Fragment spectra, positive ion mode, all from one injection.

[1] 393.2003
125.0961	1	C8H13O+
149.0234	2	C8H5O3+
163.0728	1	C8H12NaO2+
167.0682	1	C7H12NaO3+
177.0890	1	C9H14NaO2+
183.0741	3	C6H12N2NaO3+
198.1124	1	C10H16NO3+ (loss of C8H14NNaO3)
207.0988	1	C10H16NaO3+ (loss of C8H14N2O3)
220.0944	3	C10H15NNaO3+ (loss of C8H15NO3)
235.1306	1	C12H20NaO3+ (loss of C6H10N2O3)
238.1049	2	C10H17NNaO4+ (loss of C8H13NO2)
267.1317	1	C11H20N2NaO4+ (loss of C7H10O2)
272.0675	1
275.0377	1
288.1571	8	C15H23NNaO3+ (loss of C3H7NO3)
304.1513	1	C15H23NNaO4+ (loss of C3H7NO2)
306.1675	2	C15H25NNaO4+ (loss of C3H5NO2)
309.1421	11	C13H22N2NaO5+ (loss of C5H8O)
310.1452	1
337.1376	2	C14H22N2NaO6+ (loss of C4H8)
375.1859	2
393.1991	100	precursor
Best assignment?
Ion C18H30N2NaO6+, likely [M+Na]+ of C18H30N2O6; structure open. This scan alone may not settle the call. RT 242 s.
Chance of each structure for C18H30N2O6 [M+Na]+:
  CC(C)OCCOCc1ccc(OCC(O)CN(N=O)C(C)C)cc1O (in silico) (0.06)
  CC(C)OCCOCc1ccc(OCC(O)CN(N=O)C(C)C)c(O)c1 (in silico) (0.03)
  CC(CO)OCCOCc1ccc(OCC(O)CN(N=O)C(C)C)cc1 (in silico) (0.03)
  none of these (0.88)

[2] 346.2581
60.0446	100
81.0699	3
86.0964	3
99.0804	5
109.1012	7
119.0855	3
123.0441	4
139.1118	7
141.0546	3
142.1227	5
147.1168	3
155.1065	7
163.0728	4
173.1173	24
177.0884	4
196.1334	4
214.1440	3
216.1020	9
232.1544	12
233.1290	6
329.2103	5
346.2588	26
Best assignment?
Ranked ion formulas (unconfirmed): C18H36NO5+ (score 0.22, explains 75%). Low-mass fragments fit 173.1173 C9H17O3+, 155.1065 C9H15O2+, 139.1118 C9H15O+, 109.1012 C8H13+, 99.0804 C6H11O+, 60.0446 C2H6NO+. RT 242 s.

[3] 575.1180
123.1170	14
159.0652	31	C7H11O4+
198.1128	16
216.1232	35
297.0759	24	C17H13O5+
311.0549	18	C17H11O6+
360.1658	23
433.1088	15	C28H17O5+ (loss of C2H6O7)
439.1183	43	C27H19O6+ (loss of C3H4O6)
449.1024	32	C28H17O6+ (loss of C2H6O6)
451.1192	31	C28H19O6+ (loss of C2H4O6)
467.1129	47	C28H19O7+ (loss of C2H4O5)
469.1306	17
477.0968	56	C29H17O7+ (loss of CH6O5)
487.1388	61	C28H23O8+ (loss of C2O4)
488.1431	13
493.0854	14
495.1075	49	C29H19O8+ (loss of CH4O4)
513.1183	100	C29H21O9+ (loss of CH2O3)
514.1226	15
539.0979	48	C30H19O10+ (loss of 2 H2O)
557.1072	65	C30H21O11+ (loss of H2O)
What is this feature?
Ion C30H23O12+, likely [M+H]+ of C30H22O12; structure open. RT 241 s.

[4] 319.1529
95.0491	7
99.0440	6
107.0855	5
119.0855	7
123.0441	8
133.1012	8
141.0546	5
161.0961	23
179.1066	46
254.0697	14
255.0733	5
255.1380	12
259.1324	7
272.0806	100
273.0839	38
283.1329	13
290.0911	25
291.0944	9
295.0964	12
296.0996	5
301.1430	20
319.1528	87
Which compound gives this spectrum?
Ion formula C18H23O5+; adduct and structure open. This scan alone may not settle the call. RT 237 s.

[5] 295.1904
73.0648	3
83.0491	2
85.0648	3
97.0285	2
105.0699	4	C8H9+ (loss of C9H18O4)
109.0649	2
111.0441	12	C6H7O2+ (loss of C11H20O2)
121.0648	3
129.0546	100	C6H9O3+ (loss of C11H18O)
130.0580	3
137.0597	2
147.1168	12	C11H15+ (loss of C6H12O4)
182.0789	2
230.0893	2
241.0864	2
258.0843	7
259.0921	4
272.0807	4
276.0951	2
277.1044	2
277.1800	2
295.1899	6	precursor
Annotation?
Ion C17H27O4+, likely [M+H]+ of C17H26O4; structure open. RT 238 s.

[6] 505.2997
100.1121	10	C6H14N+
112.0758	1
140.0706	5	C7H10NO2+
151.0726	1
162.0525	3
179.0792	8	C7H12N2NaO2+
180.0631	16	C7H11NNaO3+
224.1644	2
247.1418	3
259.1414	2
293.1472	93	C13H22N2NaO4+
294.1504	7
304.1631	21	C14H23N3NaO3+
305.1657	2
358.2462	18	C19H33N3NaO2+ (loss of C5H9NO4)
359.2499	2
378.0619	2
402.2360	100	C20H33N3NaO4+ (loss of C4H9NO2)
403.2393	13
420.2466	28	C20H35N3NaO5+ (loss of C4H7NO)
421.2501	3
505.3004	45	precursor
What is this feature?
Ion C24H42N4NaO6+, likely [M+Na]+ of C24H42N4O6; structure open. RT 241 s.
Chance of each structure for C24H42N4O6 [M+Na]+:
  CCC(C)C(NC(=O)C1CCCN1C(C)=O)C(=O)N(C)C(C(=O)N(C)C(C)C(=O)O)C(C)CC (in silico) (0.13)
  none of these (0.87)

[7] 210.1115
107.0856	1
109.1012	1
112.0393	18	C5H6NO2+ (loss of C6H10O)
113.0233	1
126.0550	2
126.0912	1
137.0597	3
147.1167	2
149.0598	1
150.0548	5	C8H8NO2+ (loss of C3H8O)
150.0908	1
151.0391	1
154.0498	100	C7H8NO3+ (loss of C4H8)
155.0534	3
164.0703	3
164.1067	3
168.0654	15	C8H10NO3+ (loss of C3H6)
182.0811	9	C9H12NO3+ (loss of C2H4)
182.1169	2
191.1063	2
193.1220	1
210.1120	9	precursor
Best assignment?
Ion C11H16NO3+, likely [M+H]+ of C11H15NO3; structure open. RT 238 s.

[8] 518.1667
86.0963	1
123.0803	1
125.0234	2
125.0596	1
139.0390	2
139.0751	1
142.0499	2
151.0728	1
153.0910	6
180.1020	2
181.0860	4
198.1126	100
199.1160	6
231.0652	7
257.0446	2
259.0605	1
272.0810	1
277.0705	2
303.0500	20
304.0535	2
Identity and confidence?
Unassigned. RT 243 s.

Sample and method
Instrument: Q Exactive
This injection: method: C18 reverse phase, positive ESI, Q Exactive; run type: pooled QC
Data set: Chemical and Genetic Fungal Diversity
